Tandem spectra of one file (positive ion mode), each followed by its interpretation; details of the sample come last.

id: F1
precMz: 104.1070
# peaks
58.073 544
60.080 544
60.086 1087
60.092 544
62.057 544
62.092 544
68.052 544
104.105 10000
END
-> Best ion formula, uncertain: C5H14NO+. Elutes at 2.1 min.

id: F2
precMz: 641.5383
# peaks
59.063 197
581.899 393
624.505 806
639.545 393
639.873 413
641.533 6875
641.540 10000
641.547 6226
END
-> Reads as inorganic or metal-containing ion. Elutes at 5.2 min.

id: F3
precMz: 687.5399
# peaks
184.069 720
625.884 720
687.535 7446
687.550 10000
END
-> Best ion formula, uncertain: C38H76N2O6P+. Elutes at 7.0 min.

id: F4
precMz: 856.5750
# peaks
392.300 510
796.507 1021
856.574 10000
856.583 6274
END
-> Best ion formula, uncertain: C44H83NNaO13+. Another ion of the same compound would help confirm this. Elutes at 7.5 min.

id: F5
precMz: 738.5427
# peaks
201.166 503
330.285 503
337.277 503
361.257 503
361.276 1006
361.303 503
378.264 503 = C22H36NO4+
470.257 503
738.537 10000 = C42H77NO7P+ precursor
END
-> Best ion formula, uncertain: C42H77NO7P+. A better scan would help confirm this. Elutes at 11.4 min.

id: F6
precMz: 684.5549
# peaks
311.235 530 = C22H31O+
339.283 1088
339.294 1353
339.299 822
667.505 530
667.527 822 = C43H71O5+ (loss of NH3)
684.550 10000 = C43H74NO5+ precursor
684.558 7505 = C43H74NO5+ precursor
END
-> Best ion formula, uncertain: C43H74NO5+. Elutes at 11.5 min.

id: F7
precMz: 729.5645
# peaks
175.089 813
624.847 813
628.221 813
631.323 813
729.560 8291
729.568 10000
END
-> Best ion formula, uncertain: C41H79NO7P+. The selected precursor is its M+1 isotope peak. Elutes at 12.5 min.

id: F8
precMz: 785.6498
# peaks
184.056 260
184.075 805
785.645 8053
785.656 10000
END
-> C45H90N2O6P+; most likely C45H89N2O6P as [M+H]+. No structure assigned. Elutes at 12.6 min.

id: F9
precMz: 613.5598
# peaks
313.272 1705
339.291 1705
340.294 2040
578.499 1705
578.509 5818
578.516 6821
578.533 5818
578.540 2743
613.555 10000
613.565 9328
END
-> Best ion formula, uncertain: C37H74NO5+. The selected precursor is its M+1 isotope peak. Elutes at 13.8 min.

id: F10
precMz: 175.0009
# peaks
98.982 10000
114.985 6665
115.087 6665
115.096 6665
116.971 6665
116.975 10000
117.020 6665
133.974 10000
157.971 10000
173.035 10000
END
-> Reads as inorganic or metal-containing ion. Elutes at 16.8 min.

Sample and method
Organism: Homo sapiens
Preparation in this study: Plasma lipid extraction; UPLC (ACQUITY H-Class) coupled to TripleTOF 5600 mass spectrometer.
Material: plasma
Data set: Comparable plasma lipid changes in patients with high-grade cervical intraepithelial neoplasia and patients with cervical cancer
